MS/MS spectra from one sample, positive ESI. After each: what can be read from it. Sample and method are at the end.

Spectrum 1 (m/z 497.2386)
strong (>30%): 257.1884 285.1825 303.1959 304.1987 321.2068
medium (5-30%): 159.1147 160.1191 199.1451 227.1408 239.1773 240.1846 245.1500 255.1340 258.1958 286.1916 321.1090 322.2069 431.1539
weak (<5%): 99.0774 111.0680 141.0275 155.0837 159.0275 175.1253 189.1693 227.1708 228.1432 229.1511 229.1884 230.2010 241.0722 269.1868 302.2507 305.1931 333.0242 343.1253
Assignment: Likely formula C25H36O10 ([M+H]+, ion C25H37O10+). tR 176 s.
Peak formulas, by exact mass: 159.1147 C12H15+; 227.1408 C16H19O+; 239.1773 C18H23+; 245.1500 C16H21O2+; 257.1884 C18H25O+; 285.1825 C19H25O2+; 303.1959 C19H27O3+; 305.1931 C15H29O6+; 321.2068 C19H29O4+
Possible structures for C25H36O10 [M+H]+ (probability): Atractyligenin 2-glucuronide, C=C1C2CCC3C4(C)CC(OC5OC(C(=O)O)C(O)C(O)C5O)CC(C(=O)O)C4CCC3(C2)C1O: 12%; something else: 88%

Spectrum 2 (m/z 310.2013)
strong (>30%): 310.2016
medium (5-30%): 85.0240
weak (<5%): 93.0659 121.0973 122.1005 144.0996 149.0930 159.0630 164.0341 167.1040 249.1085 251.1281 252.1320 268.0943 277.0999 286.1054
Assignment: Best ion formula, uncertain: C17H28NO4+. tR 177 s.

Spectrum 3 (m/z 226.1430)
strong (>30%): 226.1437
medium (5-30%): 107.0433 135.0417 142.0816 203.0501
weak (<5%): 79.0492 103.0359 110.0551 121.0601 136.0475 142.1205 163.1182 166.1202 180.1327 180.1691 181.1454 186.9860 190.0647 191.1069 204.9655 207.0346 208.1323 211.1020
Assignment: Neutral losses: H2O to 208.1323, H2O + NH3 to 191.1069, C2H4O2 to 166.1202. No formula scored well. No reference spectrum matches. tR 177 s.

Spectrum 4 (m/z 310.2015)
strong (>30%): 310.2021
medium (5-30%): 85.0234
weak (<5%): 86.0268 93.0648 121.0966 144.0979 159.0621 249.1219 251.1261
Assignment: Best ion formula, uncertain: C17H28NO4+. tR 177 s.

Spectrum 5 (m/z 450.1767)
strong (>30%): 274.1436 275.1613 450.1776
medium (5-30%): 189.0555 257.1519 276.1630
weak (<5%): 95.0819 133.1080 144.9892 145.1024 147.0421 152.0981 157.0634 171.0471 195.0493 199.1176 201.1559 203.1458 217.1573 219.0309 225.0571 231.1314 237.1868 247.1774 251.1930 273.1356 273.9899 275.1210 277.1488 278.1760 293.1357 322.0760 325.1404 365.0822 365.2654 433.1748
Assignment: Likely formula C22H27NO9 ([M+H]+, ion C22H28NO9+). Likely class: Organooxygen compounds. This scan alone may not settle the call. tR 178 s.
Peak formulas, by exact mass: 189.0555 C11H9O3+; 257.1519 C17H21O2+; 274.1436 C16H20NO3+; 275.1613 C17H23O3+; 450.1776 precursor
Possible structures for C22H27NO9 [M+H]+ (probability): O=C(O)C1OC(Oc2cc(C=CC=CC(=O)N3CCCCC3)ccc2O)C(O)C(O)C1O: 16%; O=C(O)C1OC(Oc2ccc(C=CC=CC(=O)N3CCCCC3)cc2O)C(O)C(O)C1O (in silico): 5%; something else: 79%

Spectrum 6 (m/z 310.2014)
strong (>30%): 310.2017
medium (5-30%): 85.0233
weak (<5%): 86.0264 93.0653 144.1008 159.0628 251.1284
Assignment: Best ion formula, uncertain: C17H28NO4+. tR 178 s.

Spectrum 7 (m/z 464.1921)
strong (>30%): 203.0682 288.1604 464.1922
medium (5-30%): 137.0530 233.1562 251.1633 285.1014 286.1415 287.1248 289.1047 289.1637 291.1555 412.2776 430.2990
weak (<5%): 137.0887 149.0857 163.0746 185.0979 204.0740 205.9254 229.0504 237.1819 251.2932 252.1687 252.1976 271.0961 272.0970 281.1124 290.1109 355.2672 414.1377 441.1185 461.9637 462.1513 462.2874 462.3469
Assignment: Likely formula C23H29NO9 ([M+H]+, ion C23H30NO9+). Likely class: Organooxygen compounds. This scan alone may not settle the call. tR 179 s.
Peak formulas, by exact mass: 203.0682 C12H11O3+; 251.1633 C15H23O3+; 271.0961 C16H15O4+; 286.1415 C17H20NO3+; 287.1248 C17H19O4+; 288.1604 C17H22NO3+; 289.1047 C16H17O5+; 291.1555 C17H23O4+; 464.1922 precursor
Possible structures for C23H29NO9 [M+H]+ (probability): COc1cc(C=CC=CC(=O)N2CCCCC2)ccc1OC1OC(C(=O)O)C(O)C(O)C1O (in silico): 18%; something else: 82%

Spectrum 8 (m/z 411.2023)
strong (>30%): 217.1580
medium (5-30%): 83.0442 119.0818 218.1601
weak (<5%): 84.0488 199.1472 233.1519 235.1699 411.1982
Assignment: Best ion formula, uncertain: C21H31O8+. tR 179 s.
Peak formulas, by exact mass: 217.1580 C15H21O+; 411.1982 precursor

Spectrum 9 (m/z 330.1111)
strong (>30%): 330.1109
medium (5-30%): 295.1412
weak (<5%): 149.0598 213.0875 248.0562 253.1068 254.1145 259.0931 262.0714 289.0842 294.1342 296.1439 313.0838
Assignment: Best ion formula, uncertain: C16H17ClN5O+. tR 183 s.
Peak formulas, by exact mass: 248.0562 C12H11ClN3O+ (loss of C4H6N2); 253.1068 C14H13N4O+ (loss of C2H4ClN); 262.0714 C13H13ClN3O+ (loss of C3H4N2); 289.0842 C14H14ClN4O+ (loss of C2H3N); 294.1342 C16H16N5O+ (loss of HCl); 313.0838 C16H14ClN4O+ (loss of NH3); 330.1109 precursor

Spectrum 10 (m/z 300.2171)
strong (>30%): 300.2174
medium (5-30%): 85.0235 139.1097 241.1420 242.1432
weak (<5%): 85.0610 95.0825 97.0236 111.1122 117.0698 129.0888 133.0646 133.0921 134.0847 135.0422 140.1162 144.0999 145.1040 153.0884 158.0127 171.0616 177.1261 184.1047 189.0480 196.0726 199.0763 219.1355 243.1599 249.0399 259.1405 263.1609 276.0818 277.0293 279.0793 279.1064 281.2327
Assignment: A weak lead: CAR 9:1, C16H29NO4, [M+H]+. tR 184 s.
Peak formulas, by exact mass: 117.0698 C9H9+; 129.0888 C7H13O2+; 133.0646 C9H9O+; 139.1097 C9H15O+; 144.0999 C7H14NO2+; 219.1355 C14H19O2+ (loss of C2H11NO2); 241.1420 C13H21O4+ (loss of C3H9N); 243.1599 C13H23O4+ (loss of C3H7N); 300.2174 precursor

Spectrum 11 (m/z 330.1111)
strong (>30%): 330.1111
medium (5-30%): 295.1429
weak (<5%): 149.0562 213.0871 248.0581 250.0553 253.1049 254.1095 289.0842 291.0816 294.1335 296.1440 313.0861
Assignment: Best ion formula, uncertain: C16H17ClN5O+. tR 184 s.
Peak formulas, by exact mass: 248.0581 C12H11ClN3O+ (loss of C4H6N2); 253.1049 C14H13N4O+ (loss of C2H4ClN); 289.0842 C14H14ClN4O+ (loss of C2H3N); 294.1335 C16H16N5O+ (loss of HCl); 313.0861 C16H14ClN4O+ (loss of NH3); 330.1111 precursor

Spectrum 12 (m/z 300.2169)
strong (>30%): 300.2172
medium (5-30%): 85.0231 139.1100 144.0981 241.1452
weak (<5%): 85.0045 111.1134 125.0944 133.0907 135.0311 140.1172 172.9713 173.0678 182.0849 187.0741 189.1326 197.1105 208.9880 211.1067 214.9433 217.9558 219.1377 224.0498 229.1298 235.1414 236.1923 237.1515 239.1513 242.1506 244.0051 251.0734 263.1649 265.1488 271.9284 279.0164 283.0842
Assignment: Best ion formula, uncertain: C16H30NO4+. tR 184 s.

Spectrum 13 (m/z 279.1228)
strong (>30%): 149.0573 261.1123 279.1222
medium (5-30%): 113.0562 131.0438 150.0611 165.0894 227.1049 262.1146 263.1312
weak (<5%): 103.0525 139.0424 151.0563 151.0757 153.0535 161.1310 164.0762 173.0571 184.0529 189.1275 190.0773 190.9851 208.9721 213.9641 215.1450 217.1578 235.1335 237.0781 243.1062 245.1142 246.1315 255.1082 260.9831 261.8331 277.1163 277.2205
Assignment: Best ion formula, uncertain: C15H19O5+. This scan alone may not settle the call. tR 187 s.

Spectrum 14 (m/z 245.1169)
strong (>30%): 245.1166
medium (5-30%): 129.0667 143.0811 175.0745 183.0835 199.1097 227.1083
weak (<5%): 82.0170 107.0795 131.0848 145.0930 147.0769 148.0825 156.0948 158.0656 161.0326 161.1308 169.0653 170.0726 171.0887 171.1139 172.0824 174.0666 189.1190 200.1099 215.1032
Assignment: Best ion formula, uncertain: C15H17O3+. tR 188 s.

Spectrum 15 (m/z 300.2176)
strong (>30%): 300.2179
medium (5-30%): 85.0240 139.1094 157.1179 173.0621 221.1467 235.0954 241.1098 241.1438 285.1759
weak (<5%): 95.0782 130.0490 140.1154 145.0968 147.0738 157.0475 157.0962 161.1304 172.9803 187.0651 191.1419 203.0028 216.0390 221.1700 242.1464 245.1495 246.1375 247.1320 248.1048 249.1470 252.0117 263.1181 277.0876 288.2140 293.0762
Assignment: Best ion formula, uncertain: C16H30NO4+. tR 190 s.

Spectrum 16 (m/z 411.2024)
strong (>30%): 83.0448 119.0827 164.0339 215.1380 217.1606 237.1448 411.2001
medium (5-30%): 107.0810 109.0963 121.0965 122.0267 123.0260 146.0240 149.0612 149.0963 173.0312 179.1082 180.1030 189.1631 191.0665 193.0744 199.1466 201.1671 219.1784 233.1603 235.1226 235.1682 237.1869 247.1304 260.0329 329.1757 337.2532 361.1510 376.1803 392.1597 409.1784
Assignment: Best ion formula, uncertain: C21H31O8+. This spectrum alone may not be enough to confirm it. Much of the strong signal is not assigned to this ion. tR 191 s.

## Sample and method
Sample origin: Homo sapiens
Acquired on: maXis
Clinical group: healthy
Material: urine
Data set: DrugMetabolism
Keywords: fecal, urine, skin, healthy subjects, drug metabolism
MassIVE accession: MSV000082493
